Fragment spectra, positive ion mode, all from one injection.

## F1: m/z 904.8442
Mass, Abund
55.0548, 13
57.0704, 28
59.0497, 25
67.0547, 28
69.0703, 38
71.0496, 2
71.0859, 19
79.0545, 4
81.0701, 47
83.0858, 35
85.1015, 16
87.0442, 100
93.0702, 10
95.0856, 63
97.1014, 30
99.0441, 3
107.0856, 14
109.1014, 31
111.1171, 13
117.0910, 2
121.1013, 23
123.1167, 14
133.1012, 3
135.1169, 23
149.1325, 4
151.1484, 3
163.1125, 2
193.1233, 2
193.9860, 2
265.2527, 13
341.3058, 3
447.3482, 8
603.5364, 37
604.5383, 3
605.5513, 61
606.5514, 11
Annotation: Low-mass fragments fit 135.1169 C10H15+, 123.1167 C9H15+, 111.1171 C8H15+, 109.1014 C8H13+, 107.0856 C8H11+, 97.1014 C7H13+, 95.0856 C7H11+, 93.0702 C7H9+, 87.0442 C4H7O2+, 85.1015 C6H13+, 83.0858 C6H11+, 81.0701 C6H9+, 71.0859 C5H11+, 69.0703 C5H9+, 67.0547 C5H7+, 59.0497 C3H7O+, 57.0704 C4H9+, 55.0548 C4H7+. Observed at 6.5 min.

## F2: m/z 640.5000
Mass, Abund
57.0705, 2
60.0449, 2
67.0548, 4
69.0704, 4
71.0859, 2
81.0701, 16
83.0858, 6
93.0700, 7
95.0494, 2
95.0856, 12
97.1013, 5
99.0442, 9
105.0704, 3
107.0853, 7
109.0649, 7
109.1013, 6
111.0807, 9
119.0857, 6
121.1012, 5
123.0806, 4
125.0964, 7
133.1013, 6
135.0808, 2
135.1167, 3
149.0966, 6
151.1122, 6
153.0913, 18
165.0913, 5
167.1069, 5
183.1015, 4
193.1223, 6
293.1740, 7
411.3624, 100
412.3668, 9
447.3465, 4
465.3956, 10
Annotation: Low-mass fragments fit 151.1122 C10H15O+, 149.0966 C10H13O+, 119.0857 C9H11+, 111.0807 C7H11O+, 109.1013 C8H13+, 109.0649 C7H9O+, 107.0853 C8H11+, 95.0856 C7H11+, 93.0700 C7H9+, 83.0858 C6H11+, 81.0701 C6H9+. Observed at 6.5 min.

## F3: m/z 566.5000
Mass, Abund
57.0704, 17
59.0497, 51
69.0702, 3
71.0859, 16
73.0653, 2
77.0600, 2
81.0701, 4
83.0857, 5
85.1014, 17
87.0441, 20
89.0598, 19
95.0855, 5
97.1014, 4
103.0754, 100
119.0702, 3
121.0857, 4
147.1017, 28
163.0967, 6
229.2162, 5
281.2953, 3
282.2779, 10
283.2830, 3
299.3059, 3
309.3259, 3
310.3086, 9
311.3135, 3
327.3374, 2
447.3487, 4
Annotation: Tentative composition C31H68NO7+. (p = 0.57). Observed at 6.5 min.
Ranked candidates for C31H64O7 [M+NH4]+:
CCCCCCCCCCCCCCCCCCOCCOCCOCCOCCOCCOCCOC, p=0.28
something else, p=0.72
Assigned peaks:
57.0704: C4H9+
59.0497: C3H7O+
71.0859: C5H11+
83.0857: C6H11+
85.1014: C6H13+
87.0441: C4H7O2+
95.0855: C7H11+
97.1014: C7H13+
103.0754: C5H11O2+
147.1017: C7H15O3+
163.0967: C7H15O4+
229.2162: C14H29O2+
282.2779: C18H36NO+

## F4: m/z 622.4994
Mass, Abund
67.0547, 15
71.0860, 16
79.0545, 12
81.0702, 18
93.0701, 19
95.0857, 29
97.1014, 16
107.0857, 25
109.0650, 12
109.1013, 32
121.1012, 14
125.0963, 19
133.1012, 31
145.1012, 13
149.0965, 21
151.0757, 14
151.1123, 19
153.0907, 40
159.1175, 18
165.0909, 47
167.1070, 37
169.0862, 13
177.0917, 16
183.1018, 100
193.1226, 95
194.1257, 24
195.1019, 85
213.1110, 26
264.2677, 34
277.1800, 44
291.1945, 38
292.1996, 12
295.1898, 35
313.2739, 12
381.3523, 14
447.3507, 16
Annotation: Low-mass fragments fit 159.1175 C12H15+, 151.1123 C10H15O+, 149.0965 C10H13O+, 145.1012 C11H13+, 109.1013 C8H13+, 109.0650 C7H9O+, 107.0857 C8H11+, 97.1014 C7H13+, 95.0857 C7H11+, 93.0701 C7H9+, 81.0702 C6H9+, 79.0545 C6H7+, 71.0860 C5H11+, 67.0547 C5H7+. Observed at 6.5 min.

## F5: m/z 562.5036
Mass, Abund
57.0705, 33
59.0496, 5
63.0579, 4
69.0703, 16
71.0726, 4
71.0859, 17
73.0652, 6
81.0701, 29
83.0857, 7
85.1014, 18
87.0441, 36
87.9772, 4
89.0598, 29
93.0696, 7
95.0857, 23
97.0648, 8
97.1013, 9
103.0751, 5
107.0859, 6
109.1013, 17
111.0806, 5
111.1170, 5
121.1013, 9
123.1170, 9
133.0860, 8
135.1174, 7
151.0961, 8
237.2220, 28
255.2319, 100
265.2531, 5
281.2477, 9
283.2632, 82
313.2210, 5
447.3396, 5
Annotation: Tentative composition C32H68NO6+. (p = 0.59). Observed at 6.5 min.
Assigned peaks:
57.0705: C4H9+
59.0496: C3H7O+
69.0703: C5H9+
71.0859: C5H11+
73.0652: C4H9O+
81.0701: C6H9+
83.0857: C6H11+
85.1014: C6H13+
87.0441: C4H7O2+
93.0696: C7H9+
95.0857: C7H11+
97.0648: C6H9O+
97.1013: C7H13+
103.0751: C5H11O2+
107.0859: C8H11+
109.1013: C8H13+
111.0806: C7H11O+
111.1170: C8H15+
123.1170: C9H15+
135.1174: C10H15+
151.0961: C6H15O4+
237.2220: C16H29O+
255.2319: C16H31O2+
265.2531: C18H33O+
281.2477: C18H33O2+
283.2632: C18H35O2+

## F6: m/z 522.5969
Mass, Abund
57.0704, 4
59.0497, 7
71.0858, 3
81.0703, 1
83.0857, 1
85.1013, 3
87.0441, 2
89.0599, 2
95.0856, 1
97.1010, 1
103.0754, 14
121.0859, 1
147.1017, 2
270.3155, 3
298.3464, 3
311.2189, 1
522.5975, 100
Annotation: Likely formula C36H75N ([M+H]+, ion C36H76N+). Observed at 6.5 min.

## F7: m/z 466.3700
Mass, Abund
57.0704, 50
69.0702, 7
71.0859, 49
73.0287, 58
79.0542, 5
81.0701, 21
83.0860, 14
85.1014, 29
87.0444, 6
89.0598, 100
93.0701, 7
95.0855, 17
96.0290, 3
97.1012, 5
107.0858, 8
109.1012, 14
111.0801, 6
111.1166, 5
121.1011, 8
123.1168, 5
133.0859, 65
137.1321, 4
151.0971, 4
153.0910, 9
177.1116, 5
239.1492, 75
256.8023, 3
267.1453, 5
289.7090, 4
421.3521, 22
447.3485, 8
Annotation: Low-mass fragments fit 109.1012 C8H13+, 107.0858 C8H11+, 95.0855 C7H11+, 93.0701 C7H9+, 89.0598 C4H9O2+, 87.0444 C4H7O2+, 85.1014 C6H13+, 83.0860 C6H11+, 81.0701 C6H9+, 79.0542 C6H7+, 73.0287 C3H5O2+, 71.0859 C5H11+, 69.0702 C5H9+, 57.0704 C4H9+. Often a marker: 89.0598 (polyethylene glycol unit); isomers are possible. Observed at 6.5 min.

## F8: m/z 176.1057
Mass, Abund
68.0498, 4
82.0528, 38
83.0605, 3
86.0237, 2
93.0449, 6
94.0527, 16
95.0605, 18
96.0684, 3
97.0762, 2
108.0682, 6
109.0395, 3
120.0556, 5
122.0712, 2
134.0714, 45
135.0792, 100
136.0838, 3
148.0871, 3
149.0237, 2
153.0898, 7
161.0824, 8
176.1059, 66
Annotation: Low-mass fragments fit 134.0714 C7H8N3+, 120.0556 C6H6N3+. Observed at 6.5 min.

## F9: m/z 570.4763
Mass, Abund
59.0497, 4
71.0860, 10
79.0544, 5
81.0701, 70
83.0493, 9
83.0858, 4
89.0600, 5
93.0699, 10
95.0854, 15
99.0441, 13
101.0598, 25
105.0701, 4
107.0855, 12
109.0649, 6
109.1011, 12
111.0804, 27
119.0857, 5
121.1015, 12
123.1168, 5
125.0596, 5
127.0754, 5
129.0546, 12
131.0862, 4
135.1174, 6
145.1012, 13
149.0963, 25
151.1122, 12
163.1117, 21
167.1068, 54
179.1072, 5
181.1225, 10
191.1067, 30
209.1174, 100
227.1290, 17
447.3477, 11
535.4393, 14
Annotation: Losses from the precursor: H2O + NH3 to 535.4393. Low-mass fragments fit 151.1122 C10H15O+, 149.0963 C10H13O+, 145.1012 C11H13+, 135.1174 C10H15+, 109.1011 C8H13+, 109.0649 C7H9O+, 107.0855 C8H11+, 95.0854 C7H11+, 93.0699 C7H9+, 83.0493 C5H7O+, 81.0701 C6H9+, 79.0544 C6H7+, 71.0860 C5H11+. Observed at 6.5 min.

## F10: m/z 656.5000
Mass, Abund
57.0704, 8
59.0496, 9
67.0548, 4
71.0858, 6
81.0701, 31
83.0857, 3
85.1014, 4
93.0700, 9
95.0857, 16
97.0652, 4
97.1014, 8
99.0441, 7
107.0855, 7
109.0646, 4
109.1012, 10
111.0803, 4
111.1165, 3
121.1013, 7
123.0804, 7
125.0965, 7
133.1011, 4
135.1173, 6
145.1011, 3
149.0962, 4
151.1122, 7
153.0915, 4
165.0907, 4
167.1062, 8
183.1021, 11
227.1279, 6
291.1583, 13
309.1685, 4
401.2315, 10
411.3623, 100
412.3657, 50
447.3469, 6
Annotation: Low-mass fragments fit 151.1122 C10H15O+, 135.1173 C10H15+, 109.1012 C8H13+, 107.0855 C8H11+, 97.1014 C7H13+, 95.0857 C7H11+, 93.0700 C7H9+, 81.0701 C6H9+, 71.0858 C5H11+, 59.0496 C3H7O+, 57.0704 C4H9+. Formula candidates: C39H66N3O5+ (100% of fragment height). Observed at 6.5 min.

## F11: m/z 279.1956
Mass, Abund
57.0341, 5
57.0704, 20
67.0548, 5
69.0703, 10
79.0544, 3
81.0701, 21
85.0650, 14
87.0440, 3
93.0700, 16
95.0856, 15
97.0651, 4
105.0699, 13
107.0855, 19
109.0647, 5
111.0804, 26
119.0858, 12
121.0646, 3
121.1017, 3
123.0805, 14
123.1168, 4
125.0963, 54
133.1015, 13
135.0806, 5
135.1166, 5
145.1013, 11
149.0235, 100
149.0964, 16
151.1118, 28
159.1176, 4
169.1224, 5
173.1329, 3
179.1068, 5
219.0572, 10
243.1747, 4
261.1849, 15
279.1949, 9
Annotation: Composition C17H27O3+; not identified further. (p = 1.00). Observed at 6.6 min.
Assigned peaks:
57.0341: C3H5O+
57.0704: C4H9+
67.0548: C5H7+
69.0703: C5H9+
81.0701: C6H9+
85.0650: C5H9O+
93.0700: C7H9+
95.0856: C7H11+
105.0699: C8H9+
107.0855: C8H11+
109.0647: C7H9O+
111.0804: C7H11O+
119.0858: C9H11+
135.0806: C9H11O+
135.1166: C10H15+
145.1013: C11H13+
149.0964: C10H13O+
151.1118: C10H15O+
169.1224: C10H17O2+
179.1068: C11H15O2+
243.1747: C17H23O+ (2 H2O lost)
261.1849: C17H25O2+ (H2O lost)
279.1949: C17H27O3+ precursor

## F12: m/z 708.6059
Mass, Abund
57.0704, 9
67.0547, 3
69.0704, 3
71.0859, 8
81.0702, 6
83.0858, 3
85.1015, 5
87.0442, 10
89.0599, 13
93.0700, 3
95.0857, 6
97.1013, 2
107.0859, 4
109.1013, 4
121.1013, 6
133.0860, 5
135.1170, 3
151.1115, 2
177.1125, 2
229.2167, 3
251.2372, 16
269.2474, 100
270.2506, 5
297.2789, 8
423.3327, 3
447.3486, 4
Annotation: Low-mass fragments fit 95.0857 C7H11+, 89.0599 C4H9O2+, 87.0442 C4H7O2+, 85.1015 C6H13+, 81.0702 C6H9+, 71.0859 C5H11+, 57.0704 C4H9+. Formula candidates: C43H83NO4P+ (96% of fragment height). Observed at 6.6 min.

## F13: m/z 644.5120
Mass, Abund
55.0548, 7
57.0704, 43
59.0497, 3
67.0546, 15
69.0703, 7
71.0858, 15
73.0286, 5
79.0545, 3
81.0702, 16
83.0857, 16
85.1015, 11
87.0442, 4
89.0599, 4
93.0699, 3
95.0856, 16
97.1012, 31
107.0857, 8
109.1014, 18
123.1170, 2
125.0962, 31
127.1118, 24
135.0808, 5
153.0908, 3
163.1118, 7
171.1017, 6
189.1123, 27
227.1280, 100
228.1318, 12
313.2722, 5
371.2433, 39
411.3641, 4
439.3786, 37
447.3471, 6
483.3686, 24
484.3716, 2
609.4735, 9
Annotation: Likely formula C36H66O8 ([M+NH4]+, ion C36H70NO8+). Class: Glycerolipids. (p = 1.00). Observed at 6.6 min.
Assigned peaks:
55.0548: C4H7+
57.0704: C4H9+
67.0546: C5H7+
69.0703: C5H9+
71.0858: C5H11+
73.0286: C3H5O2+
81.0702: C6H9+
83.0857: C6H11+
85.1015: C6H13+
87.0442: C4H7O2+
95.0856: C7H11+
97.1012: C7H13+
107.0857: C8H11+
109.1014: C8H13+
127.1118: C8H15O+
135.0808: C9H11O+
163.1118: C11H15O+
171.1017: C9H15O3+
189.1123: C9H17O4+
227.1280: C12H19O4+
313.2722: C19H37O3+
371.2433: C20H35O6+
439.3786: C27H51O4+
483.3686: C28H51O6+
609.4735: C36H65O7+ (H2O + NH3 lost)

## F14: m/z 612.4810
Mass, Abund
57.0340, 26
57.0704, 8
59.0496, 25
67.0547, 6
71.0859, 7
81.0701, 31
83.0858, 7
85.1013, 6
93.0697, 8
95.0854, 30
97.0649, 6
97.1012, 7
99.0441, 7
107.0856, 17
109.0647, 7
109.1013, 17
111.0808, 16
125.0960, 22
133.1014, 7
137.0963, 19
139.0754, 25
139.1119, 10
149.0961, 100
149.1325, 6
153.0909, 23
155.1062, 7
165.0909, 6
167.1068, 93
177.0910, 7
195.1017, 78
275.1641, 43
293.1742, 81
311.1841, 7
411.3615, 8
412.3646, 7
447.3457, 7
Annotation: Low-mass fragments fit 149.1325 C11H17+, 139.1119 C9H15O+, 137.0963 C9H13O+, 111.0808 C7H11O+, 109.1013 C8H13+, 107.0856 C8H11+, 97.1012 C7H13+, 95.0854 C7H11+, 93.0697 C7H9+, 85.1013 C6H13+, 83.0858 C6H11+, 81.0701 C6H9+, 71.0859 C5H11+, 67.0547 C5H7+, 59.0496 C3H7O+, 57.0704 C4H9+, 57.0340 C3H5O+. Formula candidates: C35H66NO7+ (97% of fragment height). Observed at 6.6 min.

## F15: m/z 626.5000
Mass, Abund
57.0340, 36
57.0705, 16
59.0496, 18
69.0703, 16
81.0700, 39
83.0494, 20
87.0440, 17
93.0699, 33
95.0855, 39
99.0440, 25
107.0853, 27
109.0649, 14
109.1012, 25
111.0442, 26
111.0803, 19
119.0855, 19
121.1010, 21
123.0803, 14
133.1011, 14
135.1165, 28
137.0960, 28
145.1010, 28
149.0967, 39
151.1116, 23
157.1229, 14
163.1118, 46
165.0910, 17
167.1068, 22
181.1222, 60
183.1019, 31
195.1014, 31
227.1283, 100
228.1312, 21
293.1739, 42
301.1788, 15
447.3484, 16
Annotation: Tentative composition C36H68NO7+. (p = 0.67). Observed at 6.6 min.
Assigned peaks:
57.0340: C3H5O+
57.0705: C4H9+
59.0496: C3H7O+
69.0703: C5H9+
81.0700: C6H9+
83.0494: C5H7O+
87.0440: C4H7O2+
93.0699: C7H9+
95.0855: C7H11+
99.0440: C5H7O2+
107.0853: C8H11+
109.0649: C7H9O+
109.1012: C8H13+
111.0442: C6H7O2+
111.0803: C7H11O+
119.0855: C9H11+
135.1165: C10H15+
137.0960: C9H13O+
145.1010: C11H13+
149.0967: C10H13O+
151.1116: C10H15O+
157.1229: C9H17O2+
163.1118: C11H15O+
165.0910: C10H13O2+
167.1068: C10H15O2+
181.1222: C11H17O2+
183.1019: C10H15O3+
195.1014: C11H15O3+
227.1283: C12H19O4+
293.1739: C17H25O4+
301.1788: C19H25O3+

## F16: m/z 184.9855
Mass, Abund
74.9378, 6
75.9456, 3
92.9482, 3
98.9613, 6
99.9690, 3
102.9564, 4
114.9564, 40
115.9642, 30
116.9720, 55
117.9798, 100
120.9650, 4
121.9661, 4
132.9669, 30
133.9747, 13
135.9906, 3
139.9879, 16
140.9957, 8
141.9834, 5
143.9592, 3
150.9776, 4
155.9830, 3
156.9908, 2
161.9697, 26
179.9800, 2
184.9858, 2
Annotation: Likely inorganic or metal-containing ion. (p = 0.80). Observed at 6.6 min.

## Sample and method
Source: Homo sapiens
Instrument: Q Exactive
Method: C18 positive ESI, Q Exactive
Clinical group: healthy
Extract: ethanol-water (9:1)
Material: nasal cavity
Study: Amerindians UrbanizationGradient
